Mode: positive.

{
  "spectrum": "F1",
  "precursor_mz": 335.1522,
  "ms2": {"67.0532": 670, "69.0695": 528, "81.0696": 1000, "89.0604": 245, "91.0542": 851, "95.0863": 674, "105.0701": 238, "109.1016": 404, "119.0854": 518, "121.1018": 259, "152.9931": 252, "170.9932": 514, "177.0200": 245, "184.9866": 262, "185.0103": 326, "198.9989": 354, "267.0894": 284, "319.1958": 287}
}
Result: Mass differences fit C5H8 to 267.0894. Fragments with one fitting formula: 121.1018 C9H13+, 119.0854 C9H11+, 109.1016 C8H13+, 105.0701 C8H9+, 95.0863 C7H11+, 91.0542 C7H7+, 89.0604 C4H9O2+, 81.0696 C6H9+, 69.0695 C5H9+. Tentative formulas, best first: C15H27O6S+ (score 0.38, explains 64%). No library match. RT 10.0 min.

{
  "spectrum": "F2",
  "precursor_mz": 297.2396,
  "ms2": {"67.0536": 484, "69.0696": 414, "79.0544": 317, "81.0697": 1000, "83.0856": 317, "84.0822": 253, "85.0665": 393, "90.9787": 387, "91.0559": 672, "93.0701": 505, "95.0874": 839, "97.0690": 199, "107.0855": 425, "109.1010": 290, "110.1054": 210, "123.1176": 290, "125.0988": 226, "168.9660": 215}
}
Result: Fragments with one fitting formula: 93.0701 C7H9+, 84.0822 C5H10N+, 83.0856 C6H11+, 81.0697 C6H9+, 79.0544 C6H7+, 69.0696 C5H9+. No formula scored well. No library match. RT 9.9 min.

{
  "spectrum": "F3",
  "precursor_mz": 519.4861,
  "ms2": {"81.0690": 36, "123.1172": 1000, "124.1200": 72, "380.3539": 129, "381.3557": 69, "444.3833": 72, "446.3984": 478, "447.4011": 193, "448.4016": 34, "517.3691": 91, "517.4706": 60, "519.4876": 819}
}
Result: Fragments with one fitting formula: 123.1172 C9H15+. Tentative formulas, best first: C33H63N2O2+ (score 0.18, explains 43%). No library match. RT 10.0 min.

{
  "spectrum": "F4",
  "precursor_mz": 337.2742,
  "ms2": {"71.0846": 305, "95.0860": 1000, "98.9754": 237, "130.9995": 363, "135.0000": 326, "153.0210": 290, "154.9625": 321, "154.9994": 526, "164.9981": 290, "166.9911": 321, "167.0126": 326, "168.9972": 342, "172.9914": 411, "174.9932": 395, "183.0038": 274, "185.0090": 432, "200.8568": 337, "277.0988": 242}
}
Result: Best ion formula, uncertain: C21H37O3+. Some main peaks are unassigned, so the spectrum may be mixed. RT 10.0 min.

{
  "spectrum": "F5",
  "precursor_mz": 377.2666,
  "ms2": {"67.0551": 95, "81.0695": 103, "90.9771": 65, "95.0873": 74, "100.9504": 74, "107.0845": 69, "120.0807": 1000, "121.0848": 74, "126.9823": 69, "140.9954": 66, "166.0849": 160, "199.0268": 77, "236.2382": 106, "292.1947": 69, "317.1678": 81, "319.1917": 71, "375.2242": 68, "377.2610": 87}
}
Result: Fragments with one fitting formula: 120.0807 C8H10N+, 81.0695 C6H9+, 67.0551 C5H7+. No formula scored well. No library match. RT 10.0 min.

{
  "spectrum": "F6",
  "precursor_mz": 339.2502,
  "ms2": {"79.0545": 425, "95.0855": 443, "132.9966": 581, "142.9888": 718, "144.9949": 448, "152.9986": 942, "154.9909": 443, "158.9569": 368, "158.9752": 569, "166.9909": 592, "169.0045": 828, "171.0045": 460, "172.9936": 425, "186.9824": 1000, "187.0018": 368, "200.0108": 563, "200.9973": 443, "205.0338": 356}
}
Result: Fragments with one fitting formula: 95.0855 C7H11+, 79.0545 C6H7+. No formula scored well. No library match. RT 9.9 min.

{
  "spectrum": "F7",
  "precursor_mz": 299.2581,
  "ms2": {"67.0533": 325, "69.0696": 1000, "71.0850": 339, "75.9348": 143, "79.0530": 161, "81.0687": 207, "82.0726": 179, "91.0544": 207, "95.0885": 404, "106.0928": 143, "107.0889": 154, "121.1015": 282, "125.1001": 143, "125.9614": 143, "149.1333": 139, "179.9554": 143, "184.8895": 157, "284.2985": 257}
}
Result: Composition C18H35O3+; not identified further. Some main peaks are unassigned, so the spectrum may be mixed. RT 10.1 min.

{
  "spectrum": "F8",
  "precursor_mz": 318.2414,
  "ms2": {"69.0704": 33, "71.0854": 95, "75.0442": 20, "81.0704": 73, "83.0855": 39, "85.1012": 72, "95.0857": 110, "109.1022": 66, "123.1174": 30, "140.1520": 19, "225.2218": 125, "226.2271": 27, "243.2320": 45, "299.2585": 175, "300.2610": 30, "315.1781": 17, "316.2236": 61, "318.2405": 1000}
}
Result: Fragments with one fitting formula: 123.1174 C9H15+, 109.1022 C8H13+, 95.0857 C7H11+, 85.1012 C6H13+, 83.0855 C6H11+, 81.0704 C6H9+, 75.0442 C3H7O2+, 71.0854 C5H11+, 69.0704 C5H9+. No formula scored well. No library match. RT 10.0 min.

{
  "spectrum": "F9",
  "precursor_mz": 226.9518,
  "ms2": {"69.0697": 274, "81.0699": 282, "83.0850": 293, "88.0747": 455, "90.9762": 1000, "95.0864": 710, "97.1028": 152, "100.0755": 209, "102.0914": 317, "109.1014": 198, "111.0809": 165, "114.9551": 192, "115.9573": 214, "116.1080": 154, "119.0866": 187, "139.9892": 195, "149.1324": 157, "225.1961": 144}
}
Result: No formula scored well. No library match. RT 10.2 min.

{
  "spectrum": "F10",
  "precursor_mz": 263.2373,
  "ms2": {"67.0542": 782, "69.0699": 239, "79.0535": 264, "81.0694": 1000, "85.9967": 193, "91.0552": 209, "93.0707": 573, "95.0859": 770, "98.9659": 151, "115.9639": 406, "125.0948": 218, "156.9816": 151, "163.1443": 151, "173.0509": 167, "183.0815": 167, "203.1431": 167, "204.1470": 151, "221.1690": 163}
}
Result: Composition C18H31O+; not identified further. Some main peaks are unassigned, so the spectrum may be mixed. RT 10.0 min.

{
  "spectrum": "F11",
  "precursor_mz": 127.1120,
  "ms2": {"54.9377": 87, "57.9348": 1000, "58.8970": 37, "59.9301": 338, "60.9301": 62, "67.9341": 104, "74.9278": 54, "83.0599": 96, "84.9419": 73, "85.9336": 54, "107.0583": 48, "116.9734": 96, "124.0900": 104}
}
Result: Best ion formula, uncertain: C8H15O+. Some main peaks are unassigned, so the spectrum may be mixed. RT 10.2 min.

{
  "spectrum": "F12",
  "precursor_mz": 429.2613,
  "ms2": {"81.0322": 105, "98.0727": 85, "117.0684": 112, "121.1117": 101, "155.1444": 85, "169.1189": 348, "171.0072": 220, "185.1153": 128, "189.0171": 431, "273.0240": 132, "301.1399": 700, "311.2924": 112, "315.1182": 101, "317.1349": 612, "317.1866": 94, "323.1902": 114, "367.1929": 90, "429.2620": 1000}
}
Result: Fragments with one fitting formula: 155.1444 C10H19O+. No formula scored well. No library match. RT 9.9 min.

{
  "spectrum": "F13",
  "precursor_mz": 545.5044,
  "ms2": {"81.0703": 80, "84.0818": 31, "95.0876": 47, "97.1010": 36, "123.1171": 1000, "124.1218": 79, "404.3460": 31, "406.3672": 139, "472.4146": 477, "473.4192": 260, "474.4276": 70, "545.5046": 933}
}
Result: Best ion formula, uncertain: C35H65N2O2+. RT 10.0 min.
Fragment ions: 81.0703: C6H9+ | 123.1171: C9H15+ | 406.3672: C26H48NO2+ | 472.4146: C31H54NO2+ (C4H11N lost) | 545.5046: C35H65N2O2+ (precursor)
Possible structures for C35H64N2O2 [M+H]+ (probability): CCCCCCCCCCCCCCCCCCCCC=CC1CC(=O)N(C2CC(C)(C)NC(C)(C)C2)C1=O (in silico) 0.20 | none of these 0.80

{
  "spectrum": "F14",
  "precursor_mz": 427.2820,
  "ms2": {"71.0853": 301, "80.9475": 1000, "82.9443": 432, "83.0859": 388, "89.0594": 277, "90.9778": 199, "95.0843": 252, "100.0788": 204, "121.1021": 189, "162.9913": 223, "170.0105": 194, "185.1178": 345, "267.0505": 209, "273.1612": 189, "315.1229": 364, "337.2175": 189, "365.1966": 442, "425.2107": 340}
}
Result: Fragments with one fitting formula: 121.1021 C9H13+, 89.0594 C4H9O2+, 83.0859 C6H11+, 71.0853 C5H11+. No formula scored well. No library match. RT 10.0 min.

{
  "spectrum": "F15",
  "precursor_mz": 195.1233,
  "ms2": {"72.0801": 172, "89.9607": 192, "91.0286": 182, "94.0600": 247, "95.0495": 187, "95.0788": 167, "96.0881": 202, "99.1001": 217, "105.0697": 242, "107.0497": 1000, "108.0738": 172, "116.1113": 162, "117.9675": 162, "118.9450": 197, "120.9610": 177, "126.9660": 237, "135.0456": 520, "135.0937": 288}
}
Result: Fragments with one fitting formula: 72.0801 C4H10N+. No formula scored well. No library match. RT 10.2 min.

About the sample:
Sample origin: Penicillium camemberti
Acquired on: impact
Preparation in this study: Fungi grown alone on cheese curd agar; UPLC C18 gradient 10-100% acetonitrile over 12 min, held at 100% for 2 min; MS2 on qTOF (Bruker impact).
Study design: Cheese-rind fungi were grown alone as monocultures on cheese curd agar and profiled by MS2 metabolomics. The design compares the metabolite profiles of different fungal species and strains, with a methanol blank run alongside.
Medium: cheese curd agar
Strain: SAM3
Treatment: monoculture (no partner)
Project: Fungi IKproject pooledbiologicalreplicates MS2
Keywords: fungi
